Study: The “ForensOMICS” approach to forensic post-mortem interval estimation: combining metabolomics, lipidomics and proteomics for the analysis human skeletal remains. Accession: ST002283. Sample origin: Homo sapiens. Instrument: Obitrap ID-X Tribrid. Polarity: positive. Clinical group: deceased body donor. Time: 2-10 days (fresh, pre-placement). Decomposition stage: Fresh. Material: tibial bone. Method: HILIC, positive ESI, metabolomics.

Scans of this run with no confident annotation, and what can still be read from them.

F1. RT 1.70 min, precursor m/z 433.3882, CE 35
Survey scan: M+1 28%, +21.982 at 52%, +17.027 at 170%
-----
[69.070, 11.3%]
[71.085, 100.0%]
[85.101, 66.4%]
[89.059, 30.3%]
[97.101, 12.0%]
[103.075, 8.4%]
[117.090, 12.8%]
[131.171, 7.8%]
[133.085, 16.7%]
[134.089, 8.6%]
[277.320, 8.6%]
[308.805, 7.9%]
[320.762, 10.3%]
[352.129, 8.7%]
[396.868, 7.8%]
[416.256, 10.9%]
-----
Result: Ranked ion formulas (unconfirmed): C25H53O5+ (score 0.74, explains 63%). Top candidate: [M+H]+ of C25H52O5. Under C25H53O5+: fragments: 117.090 C6H13O2+, 103.075 C5H11O2+, 97.101 C7H13+, 85.101 C6H13+, 71.085 C5H11+, 69.070 C5H9+.

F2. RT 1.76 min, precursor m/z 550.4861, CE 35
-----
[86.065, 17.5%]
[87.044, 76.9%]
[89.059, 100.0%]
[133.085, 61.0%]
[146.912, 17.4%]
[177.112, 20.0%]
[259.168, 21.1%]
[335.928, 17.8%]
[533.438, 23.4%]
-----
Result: Unassigned.

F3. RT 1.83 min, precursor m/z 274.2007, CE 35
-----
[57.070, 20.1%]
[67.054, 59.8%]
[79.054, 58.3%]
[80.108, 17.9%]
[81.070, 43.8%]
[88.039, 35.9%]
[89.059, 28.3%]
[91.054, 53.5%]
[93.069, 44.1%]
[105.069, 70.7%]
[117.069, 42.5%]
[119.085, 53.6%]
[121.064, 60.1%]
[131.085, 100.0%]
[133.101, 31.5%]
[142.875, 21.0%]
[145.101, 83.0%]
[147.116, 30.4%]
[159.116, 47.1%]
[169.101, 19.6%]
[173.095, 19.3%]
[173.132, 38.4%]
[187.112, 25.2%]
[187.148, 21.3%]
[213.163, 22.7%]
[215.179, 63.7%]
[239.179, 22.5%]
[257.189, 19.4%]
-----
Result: Ion formula probably C14H28NO4+. (p = 0.76).
Assigned peaks: m/z 57.070 C4H9+; m/z 67.054 C5H7+; m/z 79.054 C6H7+; m/z 81.070 C6H9+; m/z 88.039 C3H6NO2+; m/z 91.054 C7H7+; m/z 93.069 C7H9+; m/z 105.069 C8H9+; m/z 117.069 C9H9+; m/z 119.085 C9H11+; m/z 121.064 C8H9O+; m/z 131.085 C10H11+; m/z 133.101 C10H13+; m/z 145.101 C11H13+; m/z 147.116 C11H15+; m/z 159.116 C12H15+; m/z 173.132 C13H17+

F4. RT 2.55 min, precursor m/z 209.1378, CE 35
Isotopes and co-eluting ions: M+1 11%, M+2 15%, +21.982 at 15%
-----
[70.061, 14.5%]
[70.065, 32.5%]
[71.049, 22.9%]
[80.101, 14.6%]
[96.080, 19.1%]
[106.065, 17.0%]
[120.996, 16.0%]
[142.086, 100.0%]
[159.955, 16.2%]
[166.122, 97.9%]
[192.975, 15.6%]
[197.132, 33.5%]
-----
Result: Not annotated.

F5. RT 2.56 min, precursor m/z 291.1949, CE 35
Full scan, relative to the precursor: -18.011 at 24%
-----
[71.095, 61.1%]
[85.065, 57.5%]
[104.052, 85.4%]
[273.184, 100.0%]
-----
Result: Likely formula C18H26O3 ([M+H]+, ion C18H27O3+). (p = 0.78).
Structure candidates for C18H26O3 [M+H]+, most likely first: oxabolone, CC12CCC3C4CCC(=O)C(O)=C4CCC3C1CCC2O: 11%; other: 89%
Assigned peaks: m/z 85.065 C5H9O+; m/z 273.184 C18H25O2+ (H2O lost)

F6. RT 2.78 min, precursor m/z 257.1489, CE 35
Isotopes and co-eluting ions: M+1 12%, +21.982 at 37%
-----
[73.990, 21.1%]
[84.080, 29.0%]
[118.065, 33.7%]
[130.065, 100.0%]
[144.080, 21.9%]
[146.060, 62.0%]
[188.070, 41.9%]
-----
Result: Ion formula probably C12H21N2O4+. (p = 0.51).
Assigned peaks: m/z 84.080 C5H10N+; m/z 118.065 C8H8N+; m/z 130.065 C9H8N+; m/z 144.080 C10H10N+; m/z 146.060 C9H8NO+

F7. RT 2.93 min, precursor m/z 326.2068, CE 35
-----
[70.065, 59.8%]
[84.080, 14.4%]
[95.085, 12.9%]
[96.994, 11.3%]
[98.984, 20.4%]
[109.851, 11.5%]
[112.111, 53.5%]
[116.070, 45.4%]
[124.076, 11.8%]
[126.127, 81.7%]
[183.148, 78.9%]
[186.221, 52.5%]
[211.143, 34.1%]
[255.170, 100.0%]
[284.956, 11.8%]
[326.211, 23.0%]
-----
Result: Ranked ion formulas (unconfirmed): C16H28N3O4+ (score 0.87, explains 79%). Top candidate: [M+H]+ of C16H27N3O4. Under C16H28N3O4+: peaks explained: 255.170 C13H23N2O3+, 211.143 C11H19N2O2+, 183.148 C10H19N2O+, 126.127 C8H16N+, 124.076 C7H10NO+, 116.070 C5H10NO2+, 112.111 C7H14N+, 95.085 C7H11+, 84.080 C5H10N+, 70.065 C4H8N+. The spectrum may be mixed.

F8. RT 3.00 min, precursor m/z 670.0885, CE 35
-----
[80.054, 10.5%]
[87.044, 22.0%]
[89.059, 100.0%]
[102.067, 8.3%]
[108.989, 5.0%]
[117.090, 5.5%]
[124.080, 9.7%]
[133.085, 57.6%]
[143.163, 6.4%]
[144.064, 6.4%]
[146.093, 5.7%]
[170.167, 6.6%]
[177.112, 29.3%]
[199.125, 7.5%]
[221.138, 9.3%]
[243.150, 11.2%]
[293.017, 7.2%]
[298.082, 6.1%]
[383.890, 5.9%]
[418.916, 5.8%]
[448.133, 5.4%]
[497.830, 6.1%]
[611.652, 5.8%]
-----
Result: Not annotated. The spectrum may be mixed.

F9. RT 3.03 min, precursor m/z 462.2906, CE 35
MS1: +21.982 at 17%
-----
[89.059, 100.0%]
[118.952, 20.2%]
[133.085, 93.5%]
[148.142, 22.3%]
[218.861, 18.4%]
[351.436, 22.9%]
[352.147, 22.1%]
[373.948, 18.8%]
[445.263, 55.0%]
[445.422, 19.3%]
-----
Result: Likely formula C19H40O11 ([M+NH4]+, ion C19H44NO11+). Likely class: Glycerolipids. A better scan would help confirm this. (p = 0.92).
Structure candidates for C19H40O11 [M+NH4]+, most likely first: OCCOCCOCCOCCOCC(O)COCCOCCOCCOCCO (in silico): 12%; other: 88%
Assigned peaks: m/z 89.059 C4H9O2+; m/z 133.085 C6H13O3+; m/z 445.263 C19H41O11+ (NH3 lost)

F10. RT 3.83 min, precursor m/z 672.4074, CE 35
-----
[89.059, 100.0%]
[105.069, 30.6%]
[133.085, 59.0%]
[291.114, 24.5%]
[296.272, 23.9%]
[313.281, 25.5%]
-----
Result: No confident match or formula.

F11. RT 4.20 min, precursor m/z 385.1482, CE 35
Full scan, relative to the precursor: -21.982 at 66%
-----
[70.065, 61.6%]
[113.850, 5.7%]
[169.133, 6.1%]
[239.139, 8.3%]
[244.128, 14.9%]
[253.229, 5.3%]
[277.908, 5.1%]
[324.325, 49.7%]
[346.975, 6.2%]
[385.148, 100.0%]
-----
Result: Neutral losses: C2H8NO4P to 244.128.

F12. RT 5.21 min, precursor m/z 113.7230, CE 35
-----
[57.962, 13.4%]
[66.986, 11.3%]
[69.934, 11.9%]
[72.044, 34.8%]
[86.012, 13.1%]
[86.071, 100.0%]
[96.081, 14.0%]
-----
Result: Unassigned. The spectrum may be mixed.

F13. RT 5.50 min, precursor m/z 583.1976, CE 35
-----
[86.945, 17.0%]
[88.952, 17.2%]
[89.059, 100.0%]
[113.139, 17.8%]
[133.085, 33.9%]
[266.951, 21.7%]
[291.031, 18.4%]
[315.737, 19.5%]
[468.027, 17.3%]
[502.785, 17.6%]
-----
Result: Unassigned.

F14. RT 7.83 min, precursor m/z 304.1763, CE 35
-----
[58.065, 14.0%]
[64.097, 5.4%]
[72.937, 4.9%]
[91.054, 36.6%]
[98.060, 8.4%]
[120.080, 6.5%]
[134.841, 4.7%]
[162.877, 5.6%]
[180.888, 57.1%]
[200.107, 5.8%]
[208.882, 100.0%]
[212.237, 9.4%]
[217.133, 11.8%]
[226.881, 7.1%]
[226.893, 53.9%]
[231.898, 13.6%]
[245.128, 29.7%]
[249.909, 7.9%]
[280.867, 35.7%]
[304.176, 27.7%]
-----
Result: Not annotated. The spectrum may be mixed.

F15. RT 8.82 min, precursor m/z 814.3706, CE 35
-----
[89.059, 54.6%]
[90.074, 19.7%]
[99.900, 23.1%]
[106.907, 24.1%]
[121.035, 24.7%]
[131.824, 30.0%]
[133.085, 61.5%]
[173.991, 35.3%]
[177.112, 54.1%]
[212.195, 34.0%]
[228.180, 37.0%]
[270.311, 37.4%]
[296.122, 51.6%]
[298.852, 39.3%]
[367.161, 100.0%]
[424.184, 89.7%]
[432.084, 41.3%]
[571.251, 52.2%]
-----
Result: No annotation. The spectrum may be mixed.

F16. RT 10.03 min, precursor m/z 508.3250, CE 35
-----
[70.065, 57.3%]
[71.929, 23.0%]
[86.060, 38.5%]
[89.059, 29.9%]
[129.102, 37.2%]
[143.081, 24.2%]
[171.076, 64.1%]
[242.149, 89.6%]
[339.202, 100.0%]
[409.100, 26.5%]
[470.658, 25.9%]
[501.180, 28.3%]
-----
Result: Not annotated. The spectrum may be mixed.

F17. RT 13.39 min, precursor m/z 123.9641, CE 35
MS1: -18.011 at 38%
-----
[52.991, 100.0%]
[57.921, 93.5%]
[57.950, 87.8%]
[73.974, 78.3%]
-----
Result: Reads as inorganic or metal-containing ion. (p = 0.65)
